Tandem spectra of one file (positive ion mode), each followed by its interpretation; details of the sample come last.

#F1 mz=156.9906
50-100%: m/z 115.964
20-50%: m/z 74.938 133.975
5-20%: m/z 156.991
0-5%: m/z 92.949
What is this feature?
Likely inorganic or metal-containing ion. Elutes at 10.9 min.

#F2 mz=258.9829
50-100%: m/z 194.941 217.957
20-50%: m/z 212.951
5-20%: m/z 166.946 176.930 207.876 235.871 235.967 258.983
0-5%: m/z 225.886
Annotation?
Likely inorganic or metal-containing ion. Elutes at 10.9 min.

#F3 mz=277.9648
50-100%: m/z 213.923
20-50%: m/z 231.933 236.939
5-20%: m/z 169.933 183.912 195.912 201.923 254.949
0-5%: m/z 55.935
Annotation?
Likely inorganic or metal-containing ion. Elutes at 10.9 min.

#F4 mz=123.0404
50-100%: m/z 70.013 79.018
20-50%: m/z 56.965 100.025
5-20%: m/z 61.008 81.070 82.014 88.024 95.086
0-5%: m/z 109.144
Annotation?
Likely magnesium adduct ion: MgC4H7N2O+. Elutes at 10.9 min.

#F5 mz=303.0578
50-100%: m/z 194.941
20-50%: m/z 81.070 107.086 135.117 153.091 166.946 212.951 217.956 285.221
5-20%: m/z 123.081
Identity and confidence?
Likely inorganic or metal-containing ion. A better scan would help confirm this. Elutes at 10.9 min.

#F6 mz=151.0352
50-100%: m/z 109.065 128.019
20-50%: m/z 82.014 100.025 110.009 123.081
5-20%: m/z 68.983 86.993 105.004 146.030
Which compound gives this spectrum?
Likely magnesium adduct ion: MgC5H7N2O2+. A better scan would help confirm this. Elutes at 10.9 min.

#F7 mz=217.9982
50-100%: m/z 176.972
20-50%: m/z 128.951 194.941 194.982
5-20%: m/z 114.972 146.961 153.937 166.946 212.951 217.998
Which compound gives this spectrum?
Likely inorganic or metal-containing ion. Elutes at 10.9 min.

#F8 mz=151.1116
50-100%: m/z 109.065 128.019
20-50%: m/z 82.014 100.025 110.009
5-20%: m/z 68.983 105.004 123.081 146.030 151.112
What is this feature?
C10H15O+; most likely C10H14O as [M+H]+. No structure assigned. Much of the strong signal is not assigned to this ion. Elutes at 10.9 min.

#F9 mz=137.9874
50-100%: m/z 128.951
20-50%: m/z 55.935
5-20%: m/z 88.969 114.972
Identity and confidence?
Likely inorganic or metal-containing ion. Elutes at 10.9 min.

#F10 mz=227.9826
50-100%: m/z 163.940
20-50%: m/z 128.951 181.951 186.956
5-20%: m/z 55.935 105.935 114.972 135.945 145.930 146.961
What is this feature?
Likely inorganic or metal-containing ion. Elutes at 10.9 min.

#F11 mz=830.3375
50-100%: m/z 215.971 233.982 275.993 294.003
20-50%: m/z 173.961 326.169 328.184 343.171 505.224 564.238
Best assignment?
No annotation. Elutes at 11.0 min.

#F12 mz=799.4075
50-100%: m/z 799.408 [C38H64NaO16+ (precursor)]
20-50%: m/z 475.303 [C26H44NaO6+]
5-20%: m/z 347.095 [C12H20NaO10+] 349.110 [C12H22NaO10+] 473.287 [C26H42NaO6+]
Annotation?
Likely Hexsose + Hexsose-deoxyHexose + C20H32, C=CC(C)(CCC=C(C)CCC=C(C)CCC=C(C)COC1OC(CO)C(O)C(O)C1O)OC1OC(CO)C(OC2OC(C)C(O)C(O)C2O)C(O)C1O or a close isomer (C38H64O16, [M+Na]+). Class: Prenol lipids. Elutes at 11.0 min.
Chance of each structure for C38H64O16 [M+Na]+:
Hexsose + Hexsose-deoxyHexose + C20H32, C=CC(C)(CCC=C(C)CCC=C(C)CCC=C(C)COC1OC(CO)C(O)C(O)C1O)OC1OC(CO)C(OC2OC(C)C(O)C(O)C2O)C(O)C1O, p=7%
C=CC(C)(CCC=C(C)CCC=C(C)CCC=C(C)COC1OC(COC2OC(C)C(O)C(O)C2O)C(O)C(O)C1O)OC1OC(CO)C(O)C(O)C1O, p=7%
other, p=86%

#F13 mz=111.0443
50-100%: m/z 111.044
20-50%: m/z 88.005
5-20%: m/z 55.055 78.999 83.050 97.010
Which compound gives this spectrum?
C6H7O2+; most likely C6H6O2 as [M+H]+. No structure assigned. Elutes at 11.0 min.

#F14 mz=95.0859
50-100%: m/z 67.055 [C5H7+ (C2H4 lost)] 95.086 [C7H11+ (precursor)]
20-50%: m/z 72.029
5-20%: m/z 55.055 [C4H7+ (C3H4 lost)] 63.023 93.070
0-5%: m/z 71.030
Which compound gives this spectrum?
Best ion formula, uncertain: C7H11+. Elutes at 11.0 min.

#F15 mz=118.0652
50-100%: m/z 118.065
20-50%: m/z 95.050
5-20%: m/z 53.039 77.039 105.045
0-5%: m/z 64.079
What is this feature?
Best ion formula, uncertain: C8H8N+. Elutes at 11.0 min.

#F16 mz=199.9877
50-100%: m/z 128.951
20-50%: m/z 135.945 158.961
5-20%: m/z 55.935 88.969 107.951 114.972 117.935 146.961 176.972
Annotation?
Likely inorganic or metal-containing ion. Elutes at 11.1 min.

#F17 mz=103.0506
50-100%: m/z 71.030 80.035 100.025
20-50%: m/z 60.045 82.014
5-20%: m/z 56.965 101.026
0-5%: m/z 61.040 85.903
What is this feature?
Precursor loses HNCO to 60.045. By mass alone: 60.045 C2H6NO+. Elutes at 11.1 min.

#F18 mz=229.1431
50-100%: m/z 147.117 [C11H15+ (CH6O4 lost)] 165.127 [C11H17O+ (CH2O2 + H2O lost)]
20-50%: m/z 81.070 [C6H9+] 105.070 [C8H9+] 119.086 [C9H11+] 123.117 [C9H15+] 159.117 163.940 164.942 173.133
Annotation?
C12H21O4+; most likely C12H20O4 as [M+H]+. No structure assigned. Elutes at 11.1 min.

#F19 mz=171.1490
50-100%: m/z 171.149 [C9H19N2O+ (precursor)]
20-50%: m/z 72.045 [C3H6NO+ (C6H13N lost)] 89.071 [C3H9N2O+ (C6H10 lost)]
5-20%: m/z 83.086 [C6H11+ (C3H8N2O lost)] 88.953 97.008 118.984 130.008 148.019
0-5%: m/z 120.024
Which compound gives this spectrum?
Tentatively 3-Cyclohexyl-1,1-dimethylurea, CN(C)C(=O)NC1CCCCC1 (C9H18N2O, [M+H]+). Elutes at 11.1 min.
Chance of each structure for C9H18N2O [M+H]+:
3-Cyclohexyl-1,1-dimethylurea, CN(C)C(=O)NC1CCCCC1, p=54%
other, p=46%

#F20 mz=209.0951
50-100%: m/z 173.074 [C7H13N2OS+ (2 H2O lost)] 192.069 [C7H14NO3S+ (NH3 lost)] 209.095 [C7H17N2O3S+ (precursor)]
20-50%: m/z 72.045 [C3H6NO+] 120.048 [C4H10NOS+ (C3H7NO2 lost)] 138.058 [C4H12NO2S+ (C3H5NO lost)] 191.085 [C7H15N2O2S+ (H2O lost)]
5-20%: m/z 84.960 117.960 164.074 [C6H14NO2S+ (CH3NO lost)]
What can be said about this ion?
Best ion formula, uncertain: C7H17N2O3S+. The call may need more than this one scan. Elutes at 11.1 min.

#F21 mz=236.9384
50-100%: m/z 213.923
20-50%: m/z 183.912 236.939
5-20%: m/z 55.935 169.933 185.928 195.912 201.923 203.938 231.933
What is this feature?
Likely inorganic or metal-containing ion. Elutes at 11.1 min.

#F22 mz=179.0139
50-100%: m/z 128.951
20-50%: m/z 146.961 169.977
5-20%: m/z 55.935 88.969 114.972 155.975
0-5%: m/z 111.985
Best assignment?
Likely inorganic or metal-containing ion. Elutes at 11.1 min.

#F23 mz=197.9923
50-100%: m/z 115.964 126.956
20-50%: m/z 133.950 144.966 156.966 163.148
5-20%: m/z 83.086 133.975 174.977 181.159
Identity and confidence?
Likely inorganic or metal-containing ion. Elutes at 11.1 min.

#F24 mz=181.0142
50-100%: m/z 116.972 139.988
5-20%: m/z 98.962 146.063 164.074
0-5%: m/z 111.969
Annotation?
Likely inorganic or metal-containing ion. Elutes at 11.1 min.

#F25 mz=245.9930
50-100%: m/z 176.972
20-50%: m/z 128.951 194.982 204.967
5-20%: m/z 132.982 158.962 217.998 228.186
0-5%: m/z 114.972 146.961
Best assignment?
Likely inorganic or metal-containing ion. Elutes at 11.2 min.

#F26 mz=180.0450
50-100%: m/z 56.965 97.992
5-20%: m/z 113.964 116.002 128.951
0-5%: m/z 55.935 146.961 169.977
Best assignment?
Likely calcium adduct ion: CaC6H10N3O+. Elutes at 11.2 min.

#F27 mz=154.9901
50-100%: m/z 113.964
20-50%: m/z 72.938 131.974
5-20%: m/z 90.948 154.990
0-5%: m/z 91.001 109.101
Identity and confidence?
Likely inorganic or metal-containing ion. Elutes at 11.2 min.

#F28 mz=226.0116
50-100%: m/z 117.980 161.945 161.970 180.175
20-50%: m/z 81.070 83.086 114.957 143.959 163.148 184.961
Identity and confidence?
Likely inorganic or metal-containing ion. A better scan would help confirm this. Elutes at 11.2 min.

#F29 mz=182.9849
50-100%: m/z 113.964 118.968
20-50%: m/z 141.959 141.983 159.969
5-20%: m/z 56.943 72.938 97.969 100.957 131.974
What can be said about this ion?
Likely iron adduct ion: FeC5H7N2O2+. Elutes at 11.2 min.

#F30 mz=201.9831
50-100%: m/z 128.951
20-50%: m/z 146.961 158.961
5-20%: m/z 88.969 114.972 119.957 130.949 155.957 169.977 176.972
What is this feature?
Likely inorganic or metal-containing ion. Elutes at 11.2 min.

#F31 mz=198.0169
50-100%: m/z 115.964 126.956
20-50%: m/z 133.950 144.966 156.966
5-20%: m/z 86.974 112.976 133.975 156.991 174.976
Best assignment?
Likely inorganic or metal-containing ion. Elutes at 11.2 min.

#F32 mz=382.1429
50-100%: m/z 238.065 [C10H12N3O2S+] 256.075 [C10H14N3O3S+] 268.075 [C11H14N3O3S+]
20-50%: m/z 341.163
5-20%: m/z 129.971 279.092 323.153 359.174 364.133 [C17H22N3O4S+ (H2O lost)] 382.144 [C17H24N3O5S+ (precursor)]
What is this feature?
Best ion formula, uncertain: C17H24N3O5S+. Elutes at 11.2 min.

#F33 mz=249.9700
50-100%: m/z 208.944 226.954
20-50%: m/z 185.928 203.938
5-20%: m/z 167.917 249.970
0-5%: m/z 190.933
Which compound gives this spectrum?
Likely inorganic or metal-containing ion. Elutes at 11.2 min.

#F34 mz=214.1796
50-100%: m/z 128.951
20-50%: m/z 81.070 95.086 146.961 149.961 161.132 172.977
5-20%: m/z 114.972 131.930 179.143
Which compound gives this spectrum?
Ion formula C12H24NO2+; adduct and structure open. Much of the strong signal is not assigned to this ion. Elutes at 11.2 min.

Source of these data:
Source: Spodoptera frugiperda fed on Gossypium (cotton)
Instrument: Q Exactive
Preparation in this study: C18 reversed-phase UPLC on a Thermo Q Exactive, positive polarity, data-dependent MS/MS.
Material: larval faeces
Method: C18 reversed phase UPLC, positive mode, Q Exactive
Project: Massive Cotton pos gutcontent faeces
